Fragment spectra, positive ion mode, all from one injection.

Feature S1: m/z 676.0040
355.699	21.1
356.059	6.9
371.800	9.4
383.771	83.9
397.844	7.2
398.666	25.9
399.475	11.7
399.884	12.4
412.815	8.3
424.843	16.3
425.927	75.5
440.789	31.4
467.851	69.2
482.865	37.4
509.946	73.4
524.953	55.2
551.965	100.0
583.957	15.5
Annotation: Likely inorganic or metal-containing ion. It comes off at 34.2 min.

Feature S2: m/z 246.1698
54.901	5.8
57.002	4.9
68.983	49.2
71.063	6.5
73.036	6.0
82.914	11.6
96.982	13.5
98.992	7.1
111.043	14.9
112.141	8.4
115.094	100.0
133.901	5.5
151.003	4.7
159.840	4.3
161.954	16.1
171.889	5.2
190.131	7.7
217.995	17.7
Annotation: Ion formula probably C12H24NO4+. Some main peaks are unassigned, so the spectrum may be mixed. It comes off at 34.2 min.

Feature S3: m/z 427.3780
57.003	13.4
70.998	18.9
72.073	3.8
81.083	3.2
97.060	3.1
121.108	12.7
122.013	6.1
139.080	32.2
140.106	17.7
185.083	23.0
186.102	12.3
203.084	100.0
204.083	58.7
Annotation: The ion is C26H51O4+. This scan alone may not settle the call. Some main peaks are unassigned, so the spectrum may be mixed. It comes off at 34.2 min.

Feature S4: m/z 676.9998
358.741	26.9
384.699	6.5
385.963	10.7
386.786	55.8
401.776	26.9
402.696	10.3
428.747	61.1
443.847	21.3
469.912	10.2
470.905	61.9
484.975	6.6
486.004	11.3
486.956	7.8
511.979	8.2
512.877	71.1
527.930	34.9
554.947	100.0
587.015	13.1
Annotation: Likely inorganic or metal-containing ion. It comes off at 34.2 min.

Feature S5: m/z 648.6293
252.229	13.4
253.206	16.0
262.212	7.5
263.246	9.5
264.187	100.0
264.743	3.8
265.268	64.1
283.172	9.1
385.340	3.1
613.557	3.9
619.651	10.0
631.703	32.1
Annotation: Ion formula probably C42H82NO3+. Some main peaks are unassigned, so the spectrum may be mixed. It comes off at 34.2 min.

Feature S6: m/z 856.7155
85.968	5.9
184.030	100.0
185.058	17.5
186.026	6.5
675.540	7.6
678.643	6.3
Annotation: C50H99NO7P+; most likely C50H98NO7P as [M+H]+. No structure assigned. This scan alone may not settle the call. It comes off at 34.2 min.

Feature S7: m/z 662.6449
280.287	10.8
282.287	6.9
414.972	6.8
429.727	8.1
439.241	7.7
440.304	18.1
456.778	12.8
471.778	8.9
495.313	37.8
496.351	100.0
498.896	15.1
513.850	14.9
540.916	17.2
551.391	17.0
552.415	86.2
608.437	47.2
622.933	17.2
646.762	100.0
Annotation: The ion is C43H84NO3+. This scan alone may not settle the call. Some main peaks are unassigned, so the spectrum may be mixed. It comes off at 34.2 min.

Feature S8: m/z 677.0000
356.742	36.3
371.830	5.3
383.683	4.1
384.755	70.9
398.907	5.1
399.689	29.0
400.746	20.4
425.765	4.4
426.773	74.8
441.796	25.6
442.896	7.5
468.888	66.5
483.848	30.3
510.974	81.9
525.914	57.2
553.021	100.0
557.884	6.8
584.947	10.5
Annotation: Likely inorganic or metal-containing ion. It comes off at 34.2 min.

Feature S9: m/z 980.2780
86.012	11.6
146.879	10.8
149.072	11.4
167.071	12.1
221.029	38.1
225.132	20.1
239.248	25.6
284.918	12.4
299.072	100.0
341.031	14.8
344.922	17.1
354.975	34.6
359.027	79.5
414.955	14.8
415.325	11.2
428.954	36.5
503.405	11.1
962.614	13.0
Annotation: Likely siloxane background ion. This scan alone may not settle the call. It comes off at 34.2 min.

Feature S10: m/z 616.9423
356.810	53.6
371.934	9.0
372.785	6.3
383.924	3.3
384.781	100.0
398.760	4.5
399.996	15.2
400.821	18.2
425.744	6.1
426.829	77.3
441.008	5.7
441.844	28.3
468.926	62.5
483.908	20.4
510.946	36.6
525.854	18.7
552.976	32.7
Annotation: Likely inorganic or metal-containing ion. It comes off at 34.2 min.

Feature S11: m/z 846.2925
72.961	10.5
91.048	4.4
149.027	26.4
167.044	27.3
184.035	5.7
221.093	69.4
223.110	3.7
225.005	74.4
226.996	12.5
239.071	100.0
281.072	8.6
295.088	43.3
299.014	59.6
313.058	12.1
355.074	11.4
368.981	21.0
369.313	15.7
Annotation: Likely siloxane background ion. This scan alone may not settle the call. It comes off at 34.2 min.

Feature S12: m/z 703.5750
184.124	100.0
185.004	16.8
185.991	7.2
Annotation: A weak lead: SM 34:1;O2, C39H79N2O6P, [M+H]+. It comes off at 34.2 min.

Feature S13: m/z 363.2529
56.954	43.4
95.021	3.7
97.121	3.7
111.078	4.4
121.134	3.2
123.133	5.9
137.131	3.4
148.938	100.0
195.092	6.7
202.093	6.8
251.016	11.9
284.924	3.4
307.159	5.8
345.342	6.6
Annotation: Ion formula probably C22H35O4+. Some main peaks are unassigned, so the spectrum may be mixed. It comes off at 34.2 min.

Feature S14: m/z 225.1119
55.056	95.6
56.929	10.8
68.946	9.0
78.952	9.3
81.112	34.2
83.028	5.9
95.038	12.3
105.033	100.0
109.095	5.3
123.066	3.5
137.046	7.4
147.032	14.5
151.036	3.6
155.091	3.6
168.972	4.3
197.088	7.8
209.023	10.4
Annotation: Ion formula probably C12H17O4+. It comes off at 34.2 min.

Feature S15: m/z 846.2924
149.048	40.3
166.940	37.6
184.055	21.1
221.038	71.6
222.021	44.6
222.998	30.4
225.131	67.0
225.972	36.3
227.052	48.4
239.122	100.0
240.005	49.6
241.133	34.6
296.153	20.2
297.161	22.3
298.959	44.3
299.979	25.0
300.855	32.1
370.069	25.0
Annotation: Likely siloxane background ion. This scan alone may not settle the call. It comes off at 34.2 min.

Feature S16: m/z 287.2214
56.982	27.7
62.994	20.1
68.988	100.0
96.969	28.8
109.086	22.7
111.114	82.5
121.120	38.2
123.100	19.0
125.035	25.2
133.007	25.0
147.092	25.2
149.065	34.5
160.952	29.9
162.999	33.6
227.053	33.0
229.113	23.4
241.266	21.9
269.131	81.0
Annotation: No confident formula. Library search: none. It comes off at 34.2 min.

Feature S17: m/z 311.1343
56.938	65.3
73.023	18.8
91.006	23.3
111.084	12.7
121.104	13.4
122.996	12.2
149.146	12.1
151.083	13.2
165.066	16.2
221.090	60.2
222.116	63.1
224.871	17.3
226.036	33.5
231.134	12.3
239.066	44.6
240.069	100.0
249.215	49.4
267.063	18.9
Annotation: Likely siloxane background ion. This scan alone may not settle the call. It comes off at 34.2 min.

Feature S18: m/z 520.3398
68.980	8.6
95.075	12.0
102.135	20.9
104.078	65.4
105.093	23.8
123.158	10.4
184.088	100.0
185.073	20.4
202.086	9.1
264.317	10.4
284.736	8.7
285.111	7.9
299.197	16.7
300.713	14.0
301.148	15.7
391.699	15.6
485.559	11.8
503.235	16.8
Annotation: Ion formula probably C26H51NO7P+. Some main peaks are unassigned, so the spectrum may be mixed. It comes off at 34.2 min.

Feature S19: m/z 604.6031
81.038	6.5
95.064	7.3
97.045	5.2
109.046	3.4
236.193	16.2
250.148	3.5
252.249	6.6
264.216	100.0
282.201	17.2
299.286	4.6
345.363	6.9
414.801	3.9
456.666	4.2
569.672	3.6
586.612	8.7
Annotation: Ion formula probably C40H78NO2+. This ion alone may not settle the call. Some main peaks are unassigned, so the spectrum may be mixed. It comes off at 34.2 min.

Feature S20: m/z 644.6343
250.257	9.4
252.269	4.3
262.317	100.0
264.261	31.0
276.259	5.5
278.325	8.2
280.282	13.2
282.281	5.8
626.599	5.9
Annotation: Ion formula probably C43H82NO2+. This scan alone may not settle the call. Some main peaks are unassigned, so the spectrum may be mixed. It comes off at 34.2 min.

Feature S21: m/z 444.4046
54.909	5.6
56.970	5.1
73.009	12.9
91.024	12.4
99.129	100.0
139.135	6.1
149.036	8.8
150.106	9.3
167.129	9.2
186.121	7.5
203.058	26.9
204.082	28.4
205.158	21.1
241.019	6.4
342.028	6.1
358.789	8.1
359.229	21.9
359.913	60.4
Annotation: Ion formula probably C26H54NO4+. Some main peaks are unassigned, so the spectrum may be mixed. It comes off at 34.2 min.

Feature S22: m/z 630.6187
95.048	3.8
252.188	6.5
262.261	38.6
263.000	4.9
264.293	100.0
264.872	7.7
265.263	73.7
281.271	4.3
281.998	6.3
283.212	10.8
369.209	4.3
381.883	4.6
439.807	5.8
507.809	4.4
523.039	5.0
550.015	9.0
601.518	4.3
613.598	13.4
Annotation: Ion formula probably C42H80NO2+. This scan alone may not settle the call. Some main peaks are unassigned, so the spectrum may be mixed. It comes off at 34.2 min.

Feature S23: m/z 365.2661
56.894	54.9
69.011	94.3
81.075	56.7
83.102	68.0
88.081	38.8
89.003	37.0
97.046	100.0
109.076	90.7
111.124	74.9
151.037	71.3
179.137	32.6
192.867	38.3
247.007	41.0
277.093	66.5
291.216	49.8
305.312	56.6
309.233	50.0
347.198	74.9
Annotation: No confident formula. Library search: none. It comes off at 34.2 min.

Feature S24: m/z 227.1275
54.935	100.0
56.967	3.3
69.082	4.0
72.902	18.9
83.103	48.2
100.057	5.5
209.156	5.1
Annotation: The ion is C12H19O4+. This scan alone may not settle the call. Some main peaks are unassigned, so the spectrum may be mixed. It comes off at 34.2 min.

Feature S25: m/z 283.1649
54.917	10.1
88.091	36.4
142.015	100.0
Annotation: Ion formula probably C14H23N2O4+. This scan alone may not settle the call. It comes off at 34.2 min.

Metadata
Source: Homo sapiens
MS platform: Orbitrap Eclipse
Sample: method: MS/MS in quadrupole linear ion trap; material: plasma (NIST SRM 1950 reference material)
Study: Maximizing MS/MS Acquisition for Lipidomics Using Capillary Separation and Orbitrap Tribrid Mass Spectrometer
